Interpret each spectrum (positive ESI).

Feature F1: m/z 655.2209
(102.1303 4)
(144.1782 4)
(205.0470 12) C9H10NaO4+
(213.1113 4) C11H17O4+
(278.2325 4)
(381.1141 7)
(395.1293 6)
(493.1692 47) C22H30NaO11+
(542.7111 4)
(655.2199 100) C28H40NaO16+ (precursor)
Call: Best ion formula, uncertain: C28H40NaO16+. Confidence 0.57. Retention 2.9 min.

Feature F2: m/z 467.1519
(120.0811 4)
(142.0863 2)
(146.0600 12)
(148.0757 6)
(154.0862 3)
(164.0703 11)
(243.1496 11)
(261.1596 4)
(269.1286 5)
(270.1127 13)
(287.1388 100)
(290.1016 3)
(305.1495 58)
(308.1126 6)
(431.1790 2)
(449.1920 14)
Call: Ranked ion formulas (unconfirmed): C17H27N2O13+ (86% of fragment height). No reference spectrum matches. Retention 3.3 min.

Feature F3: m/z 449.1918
(120.0810 8) C8H10N+
(140.0705 5) C7H10NO2+
(142.0862 5) C7H12NO2+
(146.0600 34) C9H8NO+
(147.0680 3)
(148.0756 22) C9H10NO+
(154.0862 9) C8H12NO2+
(164.0706 18) C9H10NO2+
(242.1171 6) C15H16NO2+
(243.1491 25) C15H19N2O+
(261.1597 5) C15H21N2O2+
(269.1284 15) C16H17N2O2+
(270.1124 30) C16H16NO3+
(287.1389 100) C16H19N2O3+
(290.1021 6) C15H16NO5+
(305.1494 38) C16H21N2O4+
(308.1124 10) C15H18NO6+
(449.1958 7) C22H29N2O8+ (precursor)
Call: Best ion formula, uncertain: C22H29N2O8+. Confidence 0.51. Retention 3.3 min.

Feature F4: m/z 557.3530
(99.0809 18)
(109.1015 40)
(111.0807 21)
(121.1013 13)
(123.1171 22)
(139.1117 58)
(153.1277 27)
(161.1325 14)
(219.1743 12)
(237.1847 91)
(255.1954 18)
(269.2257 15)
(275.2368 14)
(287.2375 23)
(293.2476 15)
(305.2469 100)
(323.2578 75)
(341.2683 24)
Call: Low-mass fragments fit 161.1325 C12H17+, 153.1277 C10H17O+, 139.1117 C9H15O+, 123.1171 C9H15+, 121.1013 C9H13+, 111.0807 C7H11O+, 109.1015 C8H13+, 99.0809 C6H11O+. Formula: undetermined. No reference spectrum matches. Retention 3.6 min.

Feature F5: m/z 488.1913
(97.0289 7) C5H5O2+
(121.0651 22) C8H9O+
(129.1275 8) C8H17O+
(137.0594 14) C8H9O2+
(175.0748 5) C11H11O2+
(177.0547 23) C10H9O3+
(178.0861 100) C10H12NO2+
(179.0699 11) C10H11O3+
(191.0699 18) C11H11O3+
(202.0858 6) C12H12NO2+
(203.0701 4) C12H11O3+
(215.0697 7) C13H11O3+
(229.0863 6) C14H13O3+
(233.0815 5) C13H13O4+
(275.0908 4) C15H15O5+
(293.1014 4) C15H17O6+
(344.1486 7) C19H22NO5+
(488.1932 11) C25H30NO9+ (precursor)
Call: Best ion formula, uncertain: C25H30NO9+. Confidence 0.77. Retention 3.6 min.

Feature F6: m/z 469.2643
(127.1118 21) C8H15O+
(137.0961 8) C9H13O+
(149.0951 10)
(155.1065 45) C9H15O2+
(167.1063 38) C10H15O2+
(185.1171 10) C10H17O3+
(205.1585 7) C14H21O+
(217.1587 14) C15H21O+
(223.1687 53) C14H23O2+
(235.1689 80) C15H23O2+
(253.1795 76) C15H25O3+
(271.1900 100) C15H27O4+
(289.1544 18)
(289.2011 21) C15H29O5+
(307.1284 48)
(307.1656 18)
(307.2075 22)
(451.1722 6)
Call: Best ion formula, uncertain: C21H41O11+. Confidence 0.83. Retention 3.6 min.

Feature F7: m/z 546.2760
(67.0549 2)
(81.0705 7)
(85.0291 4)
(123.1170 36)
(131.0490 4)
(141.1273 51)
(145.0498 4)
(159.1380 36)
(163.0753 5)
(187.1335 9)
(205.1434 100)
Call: Ranked ion formulas (unconfirmed): C22H44NO14+ (89% of fragment height). Top candidate: [M+NH4]+ of C22H40O14. Assuming C22H44NO14+: peaks explained: 205.1434 C10H21O4+, 187.1335 C10H19O3+, 163.0753 C10H11O2+, 159.1380 C9H19O2+, 145.0498 C6H9O4+, 141.1273 C9H17O+, 123.1170 C9H15+, 85.0291 C4H5O2+, 81.0705 C6H9+. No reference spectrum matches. Retention 3.8 min.

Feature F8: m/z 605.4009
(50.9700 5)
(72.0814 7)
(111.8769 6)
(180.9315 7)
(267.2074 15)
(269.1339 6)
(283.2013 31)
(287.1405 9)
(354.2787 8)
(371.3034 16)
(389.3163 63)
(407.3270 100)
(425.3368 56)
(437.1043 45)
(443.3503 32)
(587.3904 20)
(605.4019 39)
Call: Losses from the precursor: H2O to 587.3904, C6H12O6 to 425.3368. Low-mass fragments fit 72.0814 C4H10N+. Formula: undetermined. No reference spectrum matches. Retention 3.9 min.

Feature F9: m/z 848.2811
(62.0155 5)
(82.9194 7)
(97.0286 38) C5H5O2+
(154.9934 8)
(167.0338 83) C8H7O4+
(207.0652 100) C11H11O4+
(249.1111 8)
(275.0910 38) C15H15O5+
(303.0859 10) C16H15O6+
(321.0976 49) C16H17O7+
(339.1069 10) C16H19O8+
(477.5244 7)
(600.0504 8)
(703.7272 9)
Call: Best ion formula, uncertain: C36H50NO22+. Confidence 0.77. Retention 4.0 min.

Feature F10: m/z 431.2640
(71.0497 24) C4H7O+
(81.0704 36) C6H9+
(85.0290 53) C4H5O2+
(95.0861 29) C7H11+
(97.0289 15) C5H5O2+
(99.0445 17) C5H7O2+
(107.0858 9) C8H11+
(127.0388 22) C6H7O3+
(127.0756 48) C7H11O2+
(137.1325 18) C10H17+
(145.0495 16) C6H9O4+
(153.0912 11) C9H13O2+
(215.1797 10) C16H23+
(251.2005 75) C16H27O2+
(269.2109 100) C16H29O3+
(293.2098 14)
(369.2607 41)
(431.2643 31) C22H39O8+ (precursor)
Call: Best ion formula, uncertain: C22H39O8+. Confidence 0.80. Retention 4.0 min.

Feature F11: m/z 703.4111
(81.0703 17) C6H9+
(95.0861 21) C7H11+
(109.1014 28) C8H13+
(121.1012 15) C9H13+
(123.1170 34) C9H15+
(137.0599 15) C8H9O2+
(149.1325 16) C11H17+
(163.0754 26) C10H11O2+
(164.0786 16)
(177.0908 50) C11H13O2+
(178.0946 22)
(271.2419 42) C20H31+
(289.2524 100) C20H33O+
(307.2628 61) C20H35O2+
(325.2745 38) C20H37O3+
(331.1544 18) C19H23O5+
(332.1575 19) C26H20+•
(343.2837 17) C20H39O4+
Call: Best ion formula, uncertain: C32H63O16+. Another ion of the same compound would help confirm this. Confidence 0.50. Retention 4.0 min.

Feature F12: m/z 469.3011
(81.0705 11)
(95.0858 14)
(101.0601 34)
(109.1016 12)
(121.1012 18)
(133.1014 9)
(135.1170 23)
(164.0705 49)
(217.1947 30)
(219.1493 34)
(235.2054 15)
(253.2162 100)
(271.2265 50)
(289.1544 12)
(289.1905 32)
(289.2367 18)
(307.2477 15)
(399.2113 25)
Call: Losses from the precursor: C6H10O5 to 307.2477, C6H12O6 to 289.2367. Low-mass fragments fit 135.1170 C10H15+, 133.1014 C10H13+, 121.1012 C9H13+, 109.1016 C8H13+, 101.0601 C5H9O2+, 95.0858 C7H11+, 81.0705 C6H9+. Formula: undetermined. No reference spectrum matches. Retention 4.1 min.

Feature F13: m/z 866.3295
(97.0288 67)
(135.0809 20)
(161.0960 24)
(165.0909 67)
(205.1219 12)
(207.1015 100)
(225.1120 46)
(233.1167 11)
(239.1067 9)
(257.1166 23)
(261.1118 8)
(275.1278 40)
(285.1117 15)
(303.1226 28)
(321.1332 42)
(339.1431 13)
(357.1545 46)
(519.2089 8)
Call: Low-mass fragments fit 135.0809 C9H11O+, 97.0288 C5H5O2+. Formula: undetermined. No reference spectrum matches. Retention 4.1 min.

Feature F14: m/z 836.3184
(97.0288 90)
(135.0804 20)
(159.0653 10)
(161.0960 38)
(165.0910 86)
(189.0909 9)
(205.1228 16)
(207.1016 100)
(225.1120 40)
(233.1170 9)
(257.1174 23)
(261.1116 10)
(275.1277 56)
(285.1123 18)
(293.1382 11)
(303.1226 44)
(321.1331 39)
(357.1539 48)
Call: Low-mass fragments fit 159.0653 C7H11O4+, 135.0804 C9H11O+, 97.0288 C5H5O2+. Formula: undetermined. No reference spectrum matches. Retention 4.2 min.

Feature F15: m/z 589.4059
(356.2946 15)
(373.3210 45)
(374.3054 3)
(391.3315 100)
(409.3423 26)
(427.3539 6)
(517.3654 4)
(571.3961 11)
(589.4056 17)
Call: Losses from the precursor: H2O to 571.3961, C6H12O6 to 409.3423. Formula: undetermined. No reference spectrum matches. Retention 4.2 min.

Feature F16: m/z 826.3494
(167.0702 32) C9H11O3+
(193.0862 12) C11H13O3+
(205.0862 17) C12H13O3+
(217.0860 14) C13H13O3+
(247.0961 24) C14H15O4+
(249.1119 14) C14H17O4+
(307.0953 11)
(330.1099 36) C18H18O6+•
(339.1212 9)
(351.1225 17) C21H19O5+
(355.1168 10) C20H19O6+
(369.1324 19) C21H21O6+
(371.1485 8) C21H23O6+
(383.1487 100) C22H23O6+
(387.1429 15) C21H23O7+
(401.1592 77) C22H25O7+
(419.1711 30) C22H27O8+
(427.1755 61) C24H27O7+
Call: Likely formula C39H52O18 ([M+NH4]+, ion C39H56NO18+). Confidence 0.86. Retention 4.2 min.

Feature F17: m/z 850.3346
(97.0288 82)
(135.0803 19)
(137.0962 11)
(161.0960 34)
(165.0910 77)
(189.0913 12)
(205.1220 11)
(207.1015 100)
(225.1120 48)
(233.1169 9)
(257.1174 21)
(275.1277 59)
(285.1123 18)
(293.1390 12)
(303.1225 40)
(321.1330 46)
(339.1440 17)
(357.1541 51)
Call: Low-mass fragments fit 137.0962 C9H13O+, 135.0803 C9H11O+, 97.0288 C5H5O2+. Formula: undetermined. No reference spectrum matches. Retention 4.3 min.

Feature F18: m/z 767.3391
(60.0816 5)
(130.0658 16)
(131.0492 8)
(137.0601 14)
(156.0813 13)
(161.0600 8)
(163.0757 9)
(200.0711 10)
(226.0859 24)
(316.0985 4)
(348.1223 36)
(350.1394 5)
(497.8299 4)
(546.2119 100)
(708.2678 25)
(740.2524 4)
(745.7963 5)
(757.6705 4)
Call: Losses from the precursor: C3H9N to 708.2678. Low-mass fragments fit 156.0813 C11H10N+, 137.0601 C8H9O2+, 130.0658 C9H8N+. Commonly read as 130.0658 (indole methylene), though other structures fit. Formula: undetermined. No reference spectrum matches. Retention 4.4 min.

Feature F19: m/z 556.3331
(81.0705 6) C6H9+
(83.0862 9) C6H11+
(85.0290 39) C4H5O2+
(95.0861 16) C7H11+
(97.0289 8) C5H5O2+
(97.1015 9) C7H13+
(109.1016 29) C8H13+
(115.1121 7) C7H15O+
(123.1171 40) C9H15+
(127.0391 19) C6H7O3+
(137.1326 19) C10H17+
(145.0495 54) C6H9O4+
(163.0601 28) C6H11O5+
(179.1794 100) C13H23+
(197.1900 92) C13H25O+
(232.0611 8) C12H10NO4+
(359.2427 6) C19H35O6+
(394.1135 6)
Call: Tentatively CC(CCC1C(C)CC(OC2OC(CO)C(O)C(O)C2O)CC1(C)C)OC1OC(CO)C(O)C(O)C1O or a related isomer (C25H46O12, [M+NH4]+). Confidence 0.51. Retention 4.6 min.

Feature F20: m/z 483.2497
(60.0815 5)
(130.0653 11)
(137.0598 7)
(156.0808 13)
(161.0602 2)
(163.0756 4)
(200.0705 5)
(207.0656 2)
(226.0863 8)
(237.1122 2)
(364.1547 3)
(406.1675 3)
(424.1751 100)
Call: Losses from the precursor: C3H9N to 424.1751. Low-mass fragments fit 156.0808 C11H10N+, 130.0653 C9H8N+. Formula: undetermined. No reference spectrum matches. Retention 4.6 min.

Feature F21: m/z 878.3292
(97.0288 79) C5H5O2+
(135.0806 16) C9H11O+
(143.0706 15) C7H11O3+
(161.0958 34) C11H13O+
(165.0910 74) C10H13O2+
(189.0909 14) C12H13O2+
(205.1223 23) C13H17O2+
(207.1015 100) C12H15O3+
(215.1072 14) C14H15O2+
(225.1123 49) C12H17O4+
(233.1175 25) C14H17O3+
(275.1277 47) C16H19O4+
(285.1106 14)
(303.1228 33) C17H19O5+
(321.1335 48) C17H21O6+
(339.1433 19) C17H23O7+
(347.1496 17) C19H23O6+
(357.1541 51) C17H25O8+
Call: Best ion formula, uncertain: C38H56NO22+. Another ion of the same compound would help confirm this. Confidence 0.55. Retention 4.6 min.

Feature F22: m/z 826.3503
(167.0702 26) C9H11O3+
(177.0544 24) C10H9O3+
(181.0496 25) C9H9O4+
(191.0700 9) C11H11O3+
(193.0862 10) C11H13O3+
(209.0806 100) C11H13O4+
(219.1012 14) C13H15O3+
(247.0970 11) C14H15O4+
(249.1121 38) C14H17O4+
(265.1068 11) C14H17O5+
(355.1185 8) C20H19O6+
(359.1489 40) C20H23O6+
(369.1333 15) C21H21O6+
(371.1488 9) C21H23O6+
(387.1436 21) C21H23O7+
(401.1593 71) C22H25O7+
(419.1696 70) C22H27O8+
(747.1354 8)
Call: Likely formula C39H52O18 ([M+NH4]+, ion C39H56NO18+). Confidence 0.87. Retention 4.7 min.

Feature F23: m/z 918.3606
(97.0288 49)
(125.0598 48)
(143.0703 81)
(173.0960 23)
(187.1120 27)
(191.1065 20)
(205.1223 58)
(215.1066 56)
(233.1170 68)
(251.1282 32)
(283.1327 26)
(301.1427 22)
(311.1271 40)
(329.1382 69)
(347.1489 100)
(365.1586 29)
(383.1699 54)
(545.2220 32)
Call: Low-mass fragments fit 143.0703 C7H11O3+, 125.0598 C7H9O2+, 97.0288 C5H5O2+. Formula: undetermined. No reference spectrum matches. Retention 4.7 min.

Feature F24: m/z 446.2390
(69.0342 2)
(85.0289 53) C4H5O2+
(97.0289 10) C5H5O2+
(99.0445 5) C5H7O2+
(103.0393 64) C4H7O3+
(109.0287 8) C6H5O2+
(127.0391 100) C6H7O3+
(145.0495 100) C6H9O4+
(151.0754 2)
(163.0600 75) C6H11O5+
(187.0598 9) C8H11O5+
(205.0708 6) C8H13O6+
(249.1480 12) C15H21O3+
(253.0711 2)
(271.0813 12) C12H15O7+
(289.0912 9) C12H17O8+
(307.1020 13) C12H19O9+
Call: Best ion formula, uncertain: C21H36NO9+. Confidence 0.79. Retention 4.9 min.

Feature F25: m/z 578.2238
(69.0342 2)
(85.0288 4)
(109.0285 3)
(121.0650 16) C8H9O+
(127.0388 5) C6H7O3+
(137.0596 6) C8H9O2+
(152.1070 33) C9H14NO+
(330.1696 100) C19H24NO4+
(400.1604 5) C18H26NO9+
(578.2191 2) C28H36NO12+ (precursor)
Call: Likely formula C28H35NO12 ([M+H]+, ion C28H36NO12+). Confidence 0.87. Retention 5.0 min.

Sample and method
Organism: Epiphyllum oxypetalum
Instrument: Orbitrap Fusion
Setting: botanical garden, adult live plants
Material: leaf
Data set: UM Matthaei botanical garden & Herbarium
